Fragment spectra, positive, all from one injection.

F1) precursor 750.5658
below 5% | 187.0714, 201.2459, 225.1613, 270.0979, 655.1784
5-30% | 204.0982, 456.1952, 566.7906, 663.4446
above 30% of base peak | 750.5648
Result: Best ion formula, uncertain: C42H76N3O8+. A better scan would help confirm this. RT = 6.9 min

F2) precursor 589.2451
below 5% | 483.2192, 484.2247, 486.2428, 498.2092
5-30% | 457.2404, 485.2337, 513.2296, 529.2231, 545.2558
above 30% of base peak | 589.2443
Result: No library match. Formula: undetermined. Losses from the precursor: CO2 to 545.2558, C2H4O2 to 529.2231. RT = 7.7 min

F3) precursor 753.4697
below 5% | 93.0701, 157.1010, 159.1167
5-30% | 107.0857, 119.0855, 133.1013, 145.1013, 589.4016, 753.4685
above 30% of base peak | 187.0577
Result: C46H66NaO7+; most likely C46H66O7 as [M+Na]+. No structure assigned. Likely class: Prenol lipids. RT = 6.9 min.
Peak assignments: 93.0701 C7H9+ | 107.0857 C8H11+ | 119.0855 C9H11+ | 133.1013 C10H13+ | 145.1013 C11H13+ | 157.1010 C12H13+ | 159.1167 C12H15+ | 187.0577 C6H12NaO5+ | 589.4016 C40H54NaO2+ loss of C6H12O5 | 753.4685 precursor
Candidates for C46H66O7 [M+Na]+, with the chance of each: Myxoxanthophyll, CC(C=CC=C(C)C=CC=C(C)C=CC(OC1OC(C)C(O)C(O)C1O)C(C)(C)O)=CC=CC=C(C)C=CC=C(C)C=CC1=C(C)CC(O)CC1(C)C 16% | none of these 84%

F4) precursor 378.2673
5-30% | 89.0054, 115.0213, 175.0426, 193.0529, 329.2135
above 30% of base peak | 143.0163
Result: [M+NH4]+ of C19H36O4S; probably methyl 3-(3-dodecoxy-3-oxopropyl)sulfanylpropanoate, CCCCCCCCCCCCOC(=O)CCSCCC(=O)OC or a near isomer. RT = 7.9 min.
Peak assignments: 89.0054 C3H5OS+ | 115.0213 C5H7OS+ | 143.0163 C6H7O2S+ | 175.0426 C7H11O3S+ | 193.0529 C7H13O4S+ loss of C12H27N | 329.2135 C18H33O3S+ loss of CH7NO
Candidates for C19H36O4S [M+NH4]+, with the chance of each: methyl 3-(3-dodecoxy-3-oxopropyl)sulfanylpropanoate, CCCCCCCCCCCCOC(=O)CCSCCC(=O)OC 72% | none of these 28%

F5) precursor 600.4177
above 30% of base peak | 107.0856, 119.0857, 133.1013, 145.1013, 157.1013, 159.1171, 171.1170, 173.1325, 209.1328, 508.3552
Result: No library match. Tentative formulas, best first: C36H59NO4P+ (100% of fragment height). Low-mass fragments fit 173.1325 C13H17+, 171.1170 C13H15+, 159.1171 C12H15+, 157.1013 C12H13+, 145.1013 C11H13+, 133.1013 C10H13+, 119.0857 C9H11+, 107.0856 C8H11+. RT = 7.0 min

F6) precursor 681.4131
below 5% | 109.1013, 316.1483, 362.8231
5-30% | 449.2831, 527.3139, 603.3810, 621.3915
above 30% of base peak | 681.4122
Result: [M+Na]+ of C42H58O6; probably Fucoxanthin, CC(=O)OC1CC(C)(C)C(=C=CC(C)=CC=CC(C)=CC=CC=C(C)C=CC=C(C)C(=O)CC23OC2(C)CC(O)CC3(C)C)C(C)(O)C1 or a near isomer. Likely class: Prenol lipids. RT = 7.6 min.
Peak assignments: 109.1013 C8H13+ | 621.3915 C40H54NaO4+ loss of C2H4O2 | 681.4122 precursor
Candidates for C42H58O6 [M+Na]+, with the chance of each: Fucoxanthin, CC(=O)OC1CC(C)(C)C(=C=CC(C)=CC=CC(C)=CC=CC=C(C)C=CC=C(C)C(=O)CC23OC2(C)CC(O)CC3(C)C)C(C)(O)C1 23% | CC(=O)OC1CC(C)(C)C(=CCC(C)=CC=CC(C)=CC=CC=C(C)C=CC=C(C)C(=O)CC23OC2(C)CC(O)CC32CC2)C(C)(O)C1 6% | CC(=O)OC1CC(C)(C)C(=CCC(C)=CC=CC(C)=CC=CC=C(C)C=CC=C(C)C(=O)CC23OC2(C)CC(O)C2CC23C)C(C)(O)C1 5% | CC(=O)OC1CC(O)C(=C=C(C)C(C)=CC=CC(C)=CC=CC=C(C)C=CC=C(C)C(=O)CC23OC2(C)CC(O)CC3(C)C)C(C)(C)C1 5% | CC(=O)OC1CC(C)(C)C2(C=CC(C)=CC=CC(C)=CC=CC=C(C)C=CC=C(C)C(=O)CC34OC3(C)CC(O)CC4(C)C)OC2(C)C1 5% | none of these 56%

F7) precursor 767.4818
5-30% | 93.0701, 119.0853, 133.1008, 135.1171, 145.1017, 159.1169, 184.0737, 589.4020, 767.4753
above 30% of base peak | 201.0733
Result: C47H68NaO7+; most likely C47H68O7 as [M+Na]+. No structure assigned. Likely class: Prenol lipids. RT = 7.5 min.
Peak assignments: 93.0701 C7H9+ | 119.0853 C9H11+ | 133.1008 C10H13+ | 135.1171 C10H15+ | 145.1017 C11H13+ | 159.1169 C12H15+ | 184.0737 C9H12O4+• | 201.0733 C7H14NaO5+ | 589.4020 C40H54NaO2+ loss of C7H14O5

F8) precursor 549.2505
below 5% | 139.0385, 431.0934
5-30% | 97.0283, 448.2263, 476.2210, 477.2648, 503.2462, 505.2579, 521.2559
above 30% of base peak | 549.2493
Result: Best ion formula, uncertain: C33H33N4O4+. RT = 7.8 min.
Peak assignments: 97.0283 C5H5O2+ | 139.0385 C7H7O3+ | 448.2263 C31H30NO2+ loss of C2H3N3O2 | 476.2210 C32H30NO3+ loss of CH3N3O | 477.2648 C31H33N4O+ loss of C2O3 | 503.2462 C32H31N4O2+ loss of CH2O2 | 505.2579 C32H33N4O2+ loss of CO2 | 521.2559 C32H33N4O3+ loss of CO | 549.2493 precursor
Candidates for C33H32N4O4 [M+H]+, with the chance of each: C=Cc1c(C)c2cc3nc4c5c6[nH]c(cc7nc(cc1[nH]2)C(C)=C7CC)c(C)c6C(=O)OC5(O)C(=O)CCC4C3C 9% | C=CC1=C(C)c2cc3[nH]c(c4c5[nH]c(cc6nc(cc1n2)C(C)=C6CC)c(C)c5C(=O)OC4=O)C(CCC=O)C3C (in silico) 5% | none of these 86%

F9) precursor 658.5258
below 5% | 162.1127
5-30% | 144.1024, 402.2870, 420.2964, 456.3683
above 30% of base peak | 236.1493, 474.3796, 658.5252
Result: Best ion formula, uncertain: C37H72NO8+. RT = 7.0 min.
Peak assignments: 144.1024 C7H14NO2+ | 162.1127 C7H16NO3+ | 236.1493 C10H22NO5+ | 402.2870 C21H40NO6+ | 420.2964 C21H42NO7+ | 456.3683 C26H50NO5+ | 474.3796 C26H52NO6+ loss of C11H20O2 | 658.5252 precursor

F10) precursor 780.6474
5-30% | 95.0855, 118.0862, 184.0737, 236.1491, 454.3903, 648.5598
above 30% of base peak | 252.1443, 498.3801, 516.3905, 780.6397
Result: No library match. Formula: undetermined. Low-mass fragments fit 118.0862 C5H12NO2+, 95.0855 C7H11+. RT = 7.9 min

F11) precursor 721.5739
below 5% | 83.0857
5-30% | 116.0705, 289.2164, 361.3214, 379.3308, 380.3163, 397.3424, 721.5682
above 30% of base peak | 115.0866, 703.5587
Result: Best ion formula, uncertain: C42H77N2O7+. RT = 8.0 min.
Peak assignments: 83.0857 C6H11+ | 115.0866 C5H11N2O+ | 116.0705 C5H10NO2+ | 289.2164 C19H29O2+ | 361.3214 C23H41N2O+ | 379.3308 C23H43N2O2+ | 380.3163 C23H42NO3+ | 397.3424 C23H45N2O3+ | 703.5587 C42H75N2O6+ loss of H2O | 721.5682 precursor

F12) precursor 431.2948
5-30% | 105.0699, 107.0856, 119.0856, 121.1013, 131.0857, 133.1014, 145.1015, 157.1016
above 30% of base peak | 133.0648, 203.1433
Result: C30H39O2+; most likely C30H38O2 as [M+H]+. No structure assigned. RT = 7.9 min.
Peak assignments: 105.0699 C8H9+ | 107.0856 C8H11+ | 119.0856 C9H11+ | 121.1013 C9H13+ | 131.0857 C10H11+ | 133.0648 C9H9O+ | 133.1014 C10H13+ | 145.1015 C11H13+ | 157.1016 C12H13+ | 203.1433 C14H19O+
Candidates for C30H38O2 [M+H]+, with the chance of each: CC(C=O)=CC=CC(C)=CC=CC=C(C)C=CC=C(C)C=CC1=C(C)C(=O)CCC1(C)C (in silico) 14% | none of these 86%

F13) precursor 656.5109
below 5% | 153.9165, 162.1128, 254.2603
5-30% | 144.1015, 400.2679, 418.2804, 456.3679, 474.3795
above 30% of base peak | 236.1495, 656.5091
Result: C37H70NO8+; most likely C37H69NO8 as [M+H]+. No structure assigned. RT = 7.5 min.
Peak assignments: 144.1015 C7H14NO2+ | 162.1128 C7H16NO3+ | 236.1495 C10H22NO5+ | 400.2679 C21H38NO6+ | 418.2804 C21H40NO7+ | 456.3679 C26H50NO5+ | 474.3795 C26H52NO6+ loss of C11H18O2 | 656.5091 precursor

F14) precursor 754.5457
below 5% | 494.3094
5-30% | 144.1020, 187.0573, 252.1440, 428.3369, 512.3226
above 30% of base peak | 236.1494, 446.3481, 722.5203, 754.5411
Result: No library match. Formula: undetermined. Losses from the precursor: CH4O to 722.5203. Low-mass fragments fit 144.1020 C7H14NO2+. RT = 7.6 min

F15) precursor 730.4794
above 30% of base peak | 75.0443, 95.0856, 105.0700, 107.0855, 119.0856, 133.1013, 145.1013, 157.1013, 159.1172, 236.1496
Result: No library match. Tentative formulas, best first: C42H69NO7P+ (100% of fragment height). Low-mass fragments fit 159.1172 C12H15+, 157.1013 C12H13+, 145.1013 C11H13+, 133.1013 C10H13+, 119.0856 C9H11+, 107.0855 C8H11+, 105.0700 C8H9+, 95.0856 C7H11+, 75.0443 C3H7O2+. RT = 7.0 min

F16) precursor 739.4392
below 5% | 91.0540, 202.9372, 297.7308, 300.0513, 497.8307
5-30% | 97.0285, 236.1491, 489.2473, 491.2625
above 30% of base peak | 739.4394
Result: Best ion formula, uncertain: C41H64NaO10+. RT = 7.9 min.
Peak assignments: 91.0540 C7H7+ | 97.0285 C5H5O2+ | 739.4394 precursor

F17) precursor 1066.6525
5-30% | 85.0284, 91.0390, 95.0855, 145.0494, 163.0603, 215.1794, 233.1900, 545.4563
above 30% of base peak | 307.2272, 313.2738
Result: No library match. Formula: undetermined. Low-mass fragments fit 95.0855 C7H11+, 91.0390 C3H7O3+, 85.0284 C4H5O2+. RT = 8.1 min

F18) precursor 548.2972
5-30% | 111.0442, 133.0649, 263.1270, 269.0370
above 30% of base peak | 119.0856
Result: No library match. Tentative formulas, best first: C26H47NO9P+ (97% of fragment height). If right, neutral C26H46NO9P, [M+H]+. If C26H47NO9P+: fragment formulas: 269.0370 C15H10O3P+, 263.1270 C15H19O4+, 133.0649 C9H9O+, 119.0856 C9H11+, 111.0442 C6H7O2+. RT = 7.2 min

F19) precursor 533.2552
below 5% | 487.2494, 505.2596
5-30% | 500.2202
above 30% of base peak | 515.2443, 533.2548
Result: C33H33N4O3+; most likely C33H32N4O3 as [M+H]+. No structure assigned. Likely class: Tetrapyrroles and derivatives. RT = 7.7 min.
Peak assignments: 487.2494 C32H31N4O+ loss of CH2O2 | 500.2202 C32H28N4O2+• | 505.2596 C32H33N4O2+ loss of CO | 515.2443 C33H31N4O2+ loss of H2O | 533.2548 precursor

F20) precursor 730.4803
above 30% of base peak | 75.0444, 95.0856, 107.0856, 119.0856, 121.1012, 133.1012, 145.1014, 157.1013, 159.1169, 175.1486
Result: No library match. Tentative formulas, best first: C42H69NO7P+ (100% of fragment height). Low-mass fragments fit 159.1169 C12H15+, 157.1013 C12H13+, 145.1014 C11H13+, 133.1012 C10H13+, 121.1012 C9H13+, 119.0856 C9H11+, 107.0856 C8H11+, 95.0856 C7H11+, 75.0444 C3H7O2+. RT = 7.4 min

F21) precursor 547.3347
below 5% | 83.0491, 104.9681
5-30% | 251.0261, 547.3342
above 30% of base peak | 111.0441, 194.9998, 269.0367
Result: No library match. Tentative formulas, best first: C35H48O3P+ (77% of fragment height). Low-mass fragments fit 111.0441 C6H7O2+. RT = 7.1 min

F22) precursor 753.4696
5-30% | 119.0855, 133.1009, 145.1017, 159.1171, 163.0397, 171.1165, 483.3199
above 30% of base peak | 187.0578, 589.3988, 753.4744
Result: Best ion formula, uncertain: C46H66NaO7+. RT = 7.7 min.
Peak assignments: 119.0855 C9H11+ | 133.1009 C10H13+ | 145.1017 C11H13+ | 159.1171 C12H15+ | 163.0397 C9H7O3+ | 171.1165 C13H15+ | 187.0578 C6H12NaO5+ | 589.3988 C40H54NaO2+ loss of C6H12O5 | 753.4744 precursor
Candidates for C46H66O7 [M+Na]+, with the chance of each: Myxoxanthophyll, CC(C=CC=C(C)C=CC=C(C)C=CC(OC1OC(C)C(O)C(O)C1O)C(C)(C)O)=CC=CC=C(C)C=CC=C(C)C=CC1=C(C)CC(O)CC1(C)C 15% | none of these 85%

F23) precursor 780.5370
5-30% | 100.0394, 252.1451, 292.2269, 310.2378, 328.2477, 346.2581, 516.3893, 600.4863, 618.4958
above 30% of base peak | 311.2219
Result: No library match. Formula: undetermined. Low-mass fragments fit 100.0394 C4H6NO2+. RT = 7.8 min

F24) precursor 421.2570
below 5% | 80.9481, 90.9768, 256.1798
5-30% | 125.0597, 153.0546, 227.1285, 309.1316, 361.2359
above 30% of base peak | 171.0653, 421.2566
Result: C22H38NaO6+; most likely C22H38O6 as [M+Na]+. No structure assigned. RT = 7.2 min.
Peak assignments: 125.0597 C7H9O2+ | 153.0546 C8H9O3+ | 171.0653 C8H11O4+ | 227.1285 C12H19O4+ loss of C10H19NaO2 | 309.1316 C14H22NaO6+ loss of C8H16 | 361.2359 C20H34NaO4+ loss of C2H4O2 | 421.2566 precursor

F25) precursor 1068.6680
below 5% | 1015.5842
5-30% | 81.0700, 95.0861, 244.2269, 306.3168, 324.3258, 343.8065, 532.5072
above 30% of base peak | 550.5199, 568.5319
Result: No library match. Formula: undetermined. Low-mass fragments fit 95.0861 C7H11+, 81.0700 C6H9+. RT = 8.2 min

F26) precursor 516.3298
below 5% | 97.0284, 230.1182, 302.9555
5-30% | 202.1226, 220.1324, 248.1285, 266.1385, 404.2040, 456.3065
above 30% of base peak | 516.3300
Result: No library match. Tentative formulas, best first: C23H51NO9P+ (90% of fragment height). Low-mass fragments fit 97.0284 C5H5O2+. RT = 7.7 min

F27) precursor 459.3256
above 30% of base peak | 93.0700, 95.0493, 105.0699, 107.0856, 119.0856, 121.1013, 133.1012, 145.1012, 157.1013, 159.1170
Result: Best ion formula, uncertain: C32H43O2+. RT = 7.6 min.
Peak assignments: 93.0700 C7H9+ | 95.0493 C6H7O+ | 105.0699 C8H9+ | 107.0856 C8H11+ | 119.0856 C9H11+ | 121.1013 C9H13+ | 133.1012 C10H13+ | 145.1012 C11H13+ | 157.1013 C12H13+ | 159.1170 C12H15+
Candidates for C32H42O2 [M+H]+, with the chance of each: CC(C=CC=C(C)C=CC=O)=CC=CC=C(C)C=CC=C(C)C=CC1=C(C)CC(O)CC1(C)C 18% | none of these 82%

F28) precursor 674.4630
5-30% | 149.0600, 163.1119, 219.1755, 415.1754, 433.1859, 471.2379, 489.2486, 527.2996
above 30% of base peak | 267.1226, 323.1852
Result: [M+NH4]+ of C39H60O8, probably CC(C)(C)c1cc(CCC(=O)OCC(CO)(CO)COC(=O)CCc2cc(C(C)(C)C)c(O)c(C(C)(C)C)c2)cc(C(C)(C)C)c1O. Likely class: Benzene and substituted derivatives. RT = 7.1 min.
Peak assignments: 149.0600 C9H9O2+ | 163.1119 C11H15O+ | 219.1755 C15H23O+ from *Cc1cc(C(C)(C)C)c(O)c(C(C)(C)C)c1 | 267.1226 C14H19O5+ | 323.1852 C18H27O5+ | 433.1859 C23H29O8+ | 489.2486 C27H37O8+ loss of C12H27N
Candidates for C39H60O8 [M+NH4]+, with the chance of each: CC(C)(C)c1cc(CCC(=O)OCC(CO)(CO)COC(=O)CCc2cc(C(C)(C)C)c(O)c(C(C)(C)C)c2)cc(C(C)(C)C)c1O 77% | none of these 23%

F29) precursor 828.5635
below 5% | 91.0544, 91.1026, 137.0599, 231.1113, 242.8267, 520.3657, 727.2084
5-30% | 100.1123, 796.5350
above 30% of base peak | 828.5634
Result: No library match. Formula: undetermined. Losses from the precursor: CH4O to 796.5350. Low-mass fragments fit 100.1123 C6H14N+, 91.0544 C7H7+. Commonly read as 91.0544 (benzyl or tropylium), though other structures fit. RT = 7.1 min

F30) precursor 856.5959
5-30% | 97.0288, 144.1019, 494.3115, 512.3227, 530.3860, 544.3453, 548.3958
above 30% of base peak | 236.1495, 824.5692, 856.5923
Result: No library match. Formula: undetermined. Losses from the precursor: CH4O to 824.5692. Low-mass fragments fit 144.1019 C7H14NO2+, 97.0288 C5H5O2+. RT = 8.0 min

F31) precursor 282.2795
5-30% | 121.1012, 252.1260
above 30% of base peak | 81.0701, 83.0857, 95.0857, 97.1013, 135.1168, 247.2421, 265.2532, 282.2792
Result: A weak lead: FA 18:1 amide, C18H35NO, [M+H]+. RT = 6.8 min.
Peak assignments: 81.0701 C6H9+ | 83.0857 C6H11+ loss of C12H25NO | 95.0857 C7H11+ loss of C11H25NO | 97.1013 C7H13+ loss of C11H23NO | 121.1012 C9H13+ loss of C9H23NO | 135.1168 C10H15+ loss of C8H21NO | 247.2421 C18H31+ loss of H2O + NH3 | 265.2532 C18H33O+ loss of NH3 | 282.2792 precursor

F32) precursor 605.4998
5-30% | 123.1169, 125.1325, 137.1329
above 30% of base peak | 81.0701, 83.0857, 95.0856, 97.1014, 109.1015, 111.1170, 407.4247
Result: [M+H]+ of C34H68O8; a weak lead is CC(O)CCCCCCCCCCCCCCCCCCCCCCCC(O)CCOC1OC(CO)C(O)C(O)C1O or something close to it. RT = 7.2 min.
Peak assignments: 81.0701 C6H9+ | 83.0857 C6H11+ | 95.0856 C7H11+ | 97.1014 C7H13+ | 109.1015 C8H13+ | 111.1170 C8H15+ | 123.1169 C9H15+ | 125.1325 C9H17+ | 137.1329 C10H17+ | 407.4247 C28H55O+ loss of C6H14O7
Candidates for C34H68O8 [M+H]+, with the chance of each: CC(O)CCCCCCCCCCCCCCCCCCCCCCCC(O)CCOC1OC(CO)C(O)C(O)C1O 65% | CC(CCCCCCCCCCCCCCCCCCCCCCCC(O)CCO)OC1OC(CO)C(O)C(O)C1O (in silico) 3% | none of these 32%

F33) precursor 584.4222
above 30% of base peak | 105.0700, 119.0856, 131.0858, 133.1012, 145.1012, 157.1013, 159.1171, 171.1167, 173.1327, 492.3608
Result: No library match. Tentative formulas, best first: C36H59NO3P+ (100% of fragment height). Low-mass fragments fit 173.1327 C13H17+, 171.1167 C13H15+, 159.1171 C12H15+, 157.1013 C12H13+, 145.1012 C11H13+, 133.1012 C10H13+, 131.0858 C10H11+, 119.0856 C9H11+, 105.0700 C8H9+. RT = 8.0 min

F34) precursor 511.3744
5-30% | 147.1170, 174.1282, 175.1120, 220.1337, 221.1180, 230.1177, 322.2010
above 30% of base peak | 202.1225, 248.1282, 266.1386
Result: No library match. Tentative formulas, best first: C28H51N2O6+ (92% of fragment height). If C28H51N2O6+: assigned ions: 322.2010 C18H28NO4+, 266.1386 C14H20NO4+, 248.1282 C14H18NO3+, 230.1177 C14H16NO2+, 221.1180 C13H17O3+, 220.1337 C13H18NO2+, 202.1225 C13H16NO+, 175.1120 C12H15O+, 174.1282 C12H16N+, 147.1170 C11H15+. RT = 7.7 min

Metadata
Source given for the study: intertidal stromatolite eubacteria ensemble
Acquired on: Q Exactive
Preparation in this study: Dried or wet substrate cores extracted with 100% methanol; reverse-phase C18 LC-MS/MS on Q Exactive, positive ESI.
Setting: Lower of pool
Core depth: top
Method: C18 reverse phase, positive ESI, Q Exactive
Material: stromatolite substrate core
Time: day 1
Extract: methanol (100%)
Project: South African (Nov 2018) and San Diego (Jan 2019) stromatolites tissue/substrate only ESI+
